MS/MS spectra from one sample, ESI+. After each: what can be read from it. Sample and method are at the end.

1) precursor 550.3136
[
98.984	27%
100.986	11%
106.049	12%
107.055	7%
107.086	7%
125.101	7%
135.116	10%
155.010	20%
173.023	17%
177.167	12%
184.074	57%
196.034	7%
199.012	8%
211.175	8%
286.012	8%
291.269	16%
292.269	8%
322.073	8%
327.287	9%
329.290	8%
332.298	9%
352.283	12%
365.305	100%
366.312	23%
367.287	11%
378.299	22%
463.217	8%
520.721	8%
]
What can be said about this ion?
Likely the lipid LPS 20:2 (C26H48NO9P, [M+H]+). Retention time: 6.3 min.

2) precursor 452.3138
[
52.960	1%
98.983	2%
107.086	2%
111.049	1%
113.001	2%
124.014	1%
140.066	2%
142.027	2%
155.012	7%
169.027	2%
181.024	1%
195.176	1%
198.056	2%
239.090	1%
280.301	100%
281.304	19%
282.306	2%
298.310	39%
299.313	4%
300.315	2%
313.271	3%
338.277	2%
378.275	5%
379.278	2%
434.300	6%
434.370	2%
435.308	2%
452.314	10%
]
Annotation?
Tentatively the lipid LPE O-17:1 (C22H46NO6P, [M+H]+). Retention time: 6.5 min.

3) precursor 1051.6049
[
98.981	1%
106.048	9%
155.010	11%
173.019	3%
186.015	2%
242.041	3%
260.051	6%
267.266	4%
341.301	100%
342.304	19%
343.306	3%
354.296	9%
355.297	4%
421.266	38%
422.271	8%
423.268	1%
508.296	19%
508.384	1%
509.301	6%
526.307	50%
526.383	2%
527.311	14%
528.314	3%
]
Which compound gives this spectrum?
Ion formula probably C48H99KN2NaO14P2+. Another ion of the same compound would help confirm this. Much of the strong signal is not assigned to this ion. Retention time: 6.6 min.

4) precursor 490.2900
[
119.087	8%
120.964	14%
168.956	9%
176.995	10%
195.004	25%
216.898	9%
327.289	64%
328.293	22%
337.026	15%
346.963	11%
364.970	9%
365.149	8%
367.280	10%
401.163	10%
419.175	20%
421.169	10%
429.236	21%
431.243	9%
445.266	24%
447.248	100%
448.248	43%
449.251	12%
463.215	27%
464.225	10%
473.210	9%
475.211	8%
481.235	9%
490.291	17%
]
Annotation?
Mass differences fit CH3NO to 445.266. Likely the lipid LPE 17:0 (C22H46NO7P, [M+Na]+). Retention time: 6.3 min.

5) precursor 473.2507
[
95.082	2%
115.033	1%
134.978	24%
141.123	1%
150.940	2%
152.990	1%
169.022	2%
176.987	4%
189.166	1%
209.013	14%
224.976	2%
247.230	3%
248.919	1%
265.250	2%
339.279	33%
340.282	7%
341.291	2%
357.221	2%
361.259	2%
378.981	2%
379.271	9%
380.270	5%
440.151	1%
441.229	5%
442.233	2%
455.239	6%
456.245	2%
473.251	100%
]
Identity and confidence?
Mass differences fit H2O to 455.239. Ion formula probably C25H38NaO7+. This spectrum alone may not be enough to confirm it. Retention time: 6.9 min.

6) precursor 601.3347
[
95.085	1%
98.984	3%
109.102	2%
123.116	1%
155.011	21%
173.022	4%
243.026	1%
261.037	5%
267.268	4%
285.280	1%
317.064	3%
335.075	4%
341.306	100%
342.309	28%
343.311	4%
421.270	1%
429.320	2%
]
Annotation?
Likely the lipid LPI 18:0 (C27H53O12P, [M+H]+). Retention time: 6.5 min.

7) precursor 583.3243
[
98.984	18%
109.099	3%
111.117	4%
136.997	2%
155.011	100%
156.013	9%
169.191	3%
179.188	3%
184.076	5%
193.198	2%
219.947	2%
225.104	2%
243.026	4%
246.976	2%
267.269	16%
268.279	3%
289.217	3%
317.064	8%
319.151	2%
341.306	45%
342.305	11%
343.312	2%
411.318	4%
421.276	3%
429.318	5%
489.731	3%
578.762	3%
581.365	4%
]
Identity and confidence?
Likely the lipid LPI 18:0 (C27H53O12P, [M+H-H2O]+). Retention time: 6.4 min.

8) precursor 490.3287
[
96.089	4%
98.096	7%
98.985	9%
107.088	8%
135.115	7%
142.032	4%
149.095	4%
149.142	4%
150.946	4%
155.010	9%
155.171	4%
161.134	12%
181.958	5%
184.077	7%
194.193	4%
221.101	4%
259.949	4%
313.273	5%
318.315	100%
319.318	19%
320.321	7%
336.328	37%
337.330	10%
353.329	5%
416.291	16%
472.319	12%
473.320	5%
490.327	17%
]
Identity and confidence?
Mass differences fit H2O to 472.319. Likely the lipid LPE O-20:3 (C25H48NO6P, [M+H]+). Retention time: 6.7 min.

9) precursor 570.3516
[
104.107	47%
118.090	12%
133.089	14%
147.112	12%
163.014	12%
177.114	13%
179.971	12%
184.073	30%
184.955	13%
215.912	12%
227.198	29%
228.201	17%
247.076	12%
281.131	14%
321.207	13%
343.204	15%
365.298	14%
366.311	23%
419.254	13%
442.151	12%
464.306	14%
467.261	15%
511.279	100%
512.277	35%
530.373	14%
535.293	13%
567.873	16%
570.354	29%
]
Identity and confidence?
Mass differences fit C3H9N to 511.279. Likely the lipid LPC 20:2 (C28H54NO7P, [M+Na]+). This scan alone may not settle the call. Retention time: 6.5 min.

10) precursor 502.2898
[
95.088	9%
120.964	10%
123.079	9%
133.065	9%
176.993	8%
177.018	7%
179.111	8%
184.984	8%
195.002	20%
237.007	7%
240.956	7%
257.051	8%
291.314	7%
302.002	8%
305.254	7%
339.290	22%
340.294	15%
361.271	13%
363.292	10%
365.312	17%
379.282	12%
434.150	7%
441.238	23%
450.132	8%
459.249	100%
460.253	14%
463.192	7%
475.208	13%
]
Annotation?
Mass differences fit C2H8NO4P to 361.271. Ion formula probably C23H46NNaO7P+. Class: Glycerophospholipids. Retention time: 6.3 min.

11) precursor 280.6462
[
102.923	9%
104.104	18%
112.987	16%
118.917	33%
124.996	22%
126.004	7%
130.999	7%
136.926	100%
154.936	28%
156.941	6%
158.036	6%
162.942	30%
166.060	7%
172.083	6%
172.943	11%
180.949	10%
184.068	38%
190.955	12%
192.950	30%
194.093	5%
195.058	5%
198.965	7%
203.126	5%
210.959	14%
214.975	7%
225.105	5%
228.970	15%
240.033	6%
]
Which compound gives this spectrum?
Reads as inorganic or metal-containing ion. Retention time: 6.2 min.

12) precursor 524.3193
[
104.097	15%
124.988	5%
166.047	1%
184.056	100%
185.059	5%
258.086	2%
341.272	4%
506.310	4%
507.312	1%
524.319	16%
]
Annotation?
Tentative formulas, best first: C26H47NNaO8+ (85% of fragment height). Retention time: 6.8 min.

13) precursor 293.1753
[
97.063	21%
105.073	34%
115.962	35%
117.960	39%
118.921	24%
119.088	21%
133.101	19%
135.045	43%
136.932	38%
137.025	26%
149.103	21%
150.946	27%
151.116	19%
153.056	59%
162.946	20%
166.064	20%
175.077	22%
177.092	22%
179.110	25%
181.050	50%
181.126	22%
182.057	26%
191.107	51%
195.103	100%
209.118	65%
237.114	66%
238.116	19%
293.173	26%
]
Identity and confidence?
Mass differences fit C4H8 to 237.114. Ion formula probably C17H25O4+. Retention time: 6.5 min.

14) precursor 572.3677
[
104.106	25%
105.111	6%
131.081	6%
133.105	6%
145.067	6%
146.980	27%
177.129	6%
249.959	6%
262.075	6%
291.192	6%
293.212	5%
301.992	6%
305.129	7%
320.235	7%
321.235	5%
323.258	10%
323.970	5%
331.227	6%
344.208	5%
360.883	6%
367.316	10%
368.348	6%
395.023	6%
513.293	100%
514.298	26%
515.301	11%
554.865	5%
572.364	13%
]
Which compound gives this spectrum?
Mass differences fit C3H9N to 513.293. Tentatively the lipid LPC 20:1 (C28H56NO7P, [M+Na]+). Retention time: 7.1 min.

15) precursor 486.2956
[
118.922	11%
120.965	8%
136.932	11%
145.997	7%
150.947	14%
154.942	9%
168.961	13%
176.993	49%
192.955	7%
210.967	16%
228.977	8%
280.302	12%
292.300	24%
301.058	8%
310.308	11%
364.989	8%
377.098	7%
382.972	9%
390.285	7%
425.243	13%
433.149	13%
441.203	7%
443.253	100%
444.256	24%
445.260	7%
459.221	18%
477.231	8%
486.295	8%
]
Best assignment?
Tentatively the lipid LPE O-18:2 (C23H46NO6P, [M+Na]+). This scan alone may not settle the call. Retention time: 6.4 min.

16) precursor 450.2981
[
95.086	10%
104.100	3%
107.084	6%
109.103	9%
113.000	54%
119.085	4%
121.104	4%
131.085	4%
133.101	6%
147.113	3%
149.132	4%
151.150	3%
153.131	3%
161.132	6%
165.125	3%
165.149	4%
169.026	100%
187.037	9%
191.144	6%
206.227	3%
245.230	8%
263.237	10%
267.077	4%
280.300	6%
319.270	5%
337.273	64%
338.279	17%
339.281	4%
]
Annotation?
Ion formula probably C22H45NO6P+. Another ion of the same compound would help confirm this. Retention time: 6.3 min.

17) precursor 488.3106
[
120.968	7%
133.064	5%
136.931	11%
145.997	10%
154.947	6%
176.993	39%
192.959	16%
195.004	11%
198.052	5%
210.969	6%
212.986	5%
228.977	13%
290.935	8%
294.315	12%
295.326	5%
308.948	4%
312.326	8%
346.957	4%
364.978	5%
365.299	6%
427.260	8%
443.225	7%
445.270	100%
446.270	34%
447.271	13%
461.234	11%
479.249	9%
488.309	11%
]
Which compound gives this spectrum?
Tentatively the lipid LPE O-18:1 (C23H48NO6P, [M+Na]+). This scan alone may not settle the call. Retention time: 7.1 min.

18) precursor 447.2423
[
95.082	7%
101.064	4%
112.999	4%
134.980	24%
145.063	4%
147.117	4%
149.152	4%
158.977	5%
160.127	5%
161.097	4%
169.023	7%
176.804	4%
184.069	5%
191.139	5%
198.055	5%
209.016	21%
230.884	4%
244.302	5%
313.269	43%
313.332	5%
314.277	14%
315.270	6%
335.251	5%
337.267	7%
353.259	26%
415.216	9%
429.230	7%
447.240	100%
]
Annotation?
Mass differences fit H2O to 429.230, CH4O to 415.216. Fragments with one fitting formula: 169.023 C6H5N2O4+. Retention time: 6.7 min.

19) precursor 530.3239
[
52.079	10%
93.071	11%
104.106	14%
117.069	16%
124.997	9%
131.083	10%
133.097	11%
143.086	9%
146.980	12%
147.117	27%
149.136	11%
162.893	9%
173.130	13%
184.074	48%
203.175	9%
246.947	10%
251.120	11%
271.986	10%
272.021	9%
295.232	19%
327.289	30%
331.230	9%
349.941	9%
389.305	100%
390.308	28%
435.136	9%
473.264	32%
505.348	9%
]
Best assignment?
Mass differences fit C2H8NO4P to 389.305. Ion formula probably C27H49NO7P+. Class: Glycerophospholipids. Retention time: 6.3 min.

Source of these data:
Organism or sample type: Homo sapiens
MS platform: maXis
Material: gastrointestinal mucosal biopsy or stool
Method: organic extract, maXis
Dataset: Human dataset
MassIVE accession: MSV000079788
